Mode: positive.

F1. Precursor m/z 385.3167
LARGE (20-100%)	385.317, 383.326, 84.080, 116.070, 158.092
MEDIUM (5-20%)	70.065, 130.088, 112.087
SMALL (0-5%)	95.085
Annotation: Ion C20H41N4O3+, likely [M+H]+ of C20H40N4O3; structure open. A better scan would help confirm this. (p = 0.79). Eluted at 703 s.

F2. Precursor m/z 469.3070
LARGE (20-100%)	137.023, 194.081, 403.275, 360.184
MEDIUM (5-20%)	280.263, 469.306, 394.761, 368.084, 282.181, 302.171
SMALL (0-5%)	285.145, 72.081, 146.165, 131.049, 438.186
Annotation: Tentative formulas, best first: C28H41N2O4+, score 0.22. Eluted at 676 s.

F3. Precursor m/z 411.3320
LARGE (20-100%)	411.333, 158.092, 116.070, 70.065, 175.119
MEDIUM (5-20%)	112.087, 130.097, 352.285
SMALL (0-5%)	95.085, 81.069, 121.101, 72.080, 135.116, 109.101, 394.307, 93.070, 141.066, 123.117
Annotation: Best ion formula, uncertain: C22H43N4O3+. A better scan would help confirm this. (p = 0.70). Eluted at 729 s.

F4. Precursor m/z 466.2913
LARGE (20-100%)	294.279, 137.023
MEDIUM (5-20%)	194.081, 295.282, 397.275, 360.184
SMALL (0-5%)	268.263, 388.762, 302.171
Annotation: Tentative formulas, best first: C24H40N3O6+, score 0.48. Eluted at 686 s.

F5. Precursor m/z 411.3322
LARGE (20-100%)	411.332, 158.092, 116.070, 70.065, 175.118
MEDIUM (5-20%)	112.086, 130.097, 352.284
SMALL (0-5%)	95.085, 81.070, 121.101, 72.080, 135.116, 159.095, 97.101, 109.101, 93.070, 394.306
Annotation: Best ion formula, uncertain: C22H43N4O3+. A better scan would help confirm this. (p = 0.66). Eluted at 727 s.

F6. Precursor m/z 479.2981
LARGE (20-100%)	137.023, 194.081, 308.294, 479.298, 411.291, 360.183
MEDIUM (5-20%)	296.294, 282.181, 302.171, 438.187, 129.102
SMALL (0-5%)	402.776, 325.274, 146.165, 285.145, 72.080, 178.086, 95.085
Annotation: Tentative formulas, best first: C23H39N6O5+, score 0.09. Low-mass fragments fit 137.023 C7H5O3+, 129.102 C6H13N2O+. Eluted at 733 s.

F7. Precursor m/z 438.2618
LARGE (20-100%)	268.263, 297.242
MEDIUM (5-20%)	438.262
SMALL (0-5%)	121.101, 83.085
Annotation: Ion C20H41NO7P+, likely [M+H]+ of C20H40NO7P; structure open. Class: Glycerophospholipids. A better scan would help confirm this. (p = 0.90). Eluted at 674 s.

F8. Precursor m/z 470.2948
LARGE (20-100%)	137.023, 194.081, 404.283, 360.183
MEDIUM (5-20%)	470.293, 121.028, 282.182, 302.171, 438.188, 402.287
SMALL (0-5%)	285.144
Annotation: Tentative formulas, best first: C25H44NO5S+, score 0.11. Low-mass fragments fit 121.028 C7H5O2+. Eluted at 705 s.

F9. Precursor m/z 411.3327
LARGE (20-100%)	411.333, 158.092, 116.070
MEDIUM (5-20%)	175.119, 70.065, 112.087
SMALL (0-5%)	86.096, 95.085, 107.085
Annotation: Assigned ions: 175.119 C6H15N4O2+, 158.092 C6H12N3O2+, 116.070 C5H10NO2+, 112.087 C5H10N3+, 86.096 C5H12N+, 70.065 C4H8N+. A weak lead: FA 16:1 amide of arginine, C22H42N4O3, [M+H]+. (p = 0.65). Eluted at 714 s.

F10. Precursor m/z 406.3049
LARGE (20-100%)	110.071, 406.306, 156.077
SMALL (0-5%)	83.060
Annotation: Fragment formulas: 156.077 C6H10N3O2+, 110.071 C5H8N3+. Ion C23H40N3O3+, likely [M+H]+ of C23H39N3O3; structure open. Class: Carboxylic acids and derivatives. (p = 0.99). Eluted at 741 s.

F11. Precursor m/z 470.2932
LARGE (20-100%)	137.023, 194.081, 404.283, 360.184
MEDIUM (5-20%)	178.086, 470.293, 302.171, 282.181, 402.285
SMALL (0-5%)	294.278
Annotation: Tentative formulas, best first: C25H44NO5S+, score 0.75. If right, neutral C25H43NO5S, [M+H]+. Assuming C25H44NO5S+: assigned ions: 404.283 C21H42NO4S+, 360.184 C17H30NO5S+, 294.278 C19H36NO+, 194.081 C10H12NO3+, 178.086 C10H12NO2+, 137.023 C7H5O3+. Eluted at 704 s.

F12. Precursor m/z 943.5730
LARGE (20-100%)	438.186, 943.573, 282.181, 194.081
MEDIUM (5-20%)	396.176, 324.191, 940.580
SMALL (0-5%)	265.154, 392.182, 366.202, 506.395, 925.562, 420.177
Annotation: Best ion formula, uncertain: C44H79N8O14+. This ion alone may not settle the call. (p = 0.51). Eluted at 716 s.

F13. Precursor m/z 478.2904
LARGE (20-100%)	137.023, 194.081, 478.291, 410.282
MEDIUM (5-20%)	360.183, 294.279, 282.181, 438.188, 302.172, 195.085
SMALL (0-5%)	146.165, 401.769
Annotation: Tentative formulas, best first: C25H40N3O6+, score 0.08. Eluted at 708 s.

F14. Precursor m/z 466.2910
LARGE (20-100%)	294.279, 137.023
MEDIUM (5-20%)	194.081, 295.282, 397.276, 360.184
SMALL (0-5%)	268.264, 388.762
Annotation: Tentative formulas, best first: C24H40N3O6+, score 0.40. Eluted at 689 s.

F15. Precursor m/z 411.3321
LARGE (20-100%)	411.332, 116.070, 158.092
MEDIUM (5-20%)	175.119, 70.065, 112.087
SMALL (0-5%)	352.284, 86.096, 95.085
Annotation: Peaks explained: 175.119 C6H15N4O2+, 158.092 C6H12N3O2+, 116.070 C5H10NO2+. A weak lead: FA 16:1 amide of arginine, C22H42N4O3, [M+H]+. (p = 0.66). Eluted at 715 s.

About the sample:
Organism or sample type: Alteromonas
Acquired on: impact II
Study design: Bacteria isolated from Scleractinia corals were cultured on agar or in broth and extracted, either wet or lyophilized. Extracts were tested for activity against pathogenic Vibrio, relevant to Stony Coral Tissue Loss Disease. Media, solvent and LC-MS blanks are included.
Run details: extract: Lyophilized; medium: agar; strain: Cnat-2-8
Title: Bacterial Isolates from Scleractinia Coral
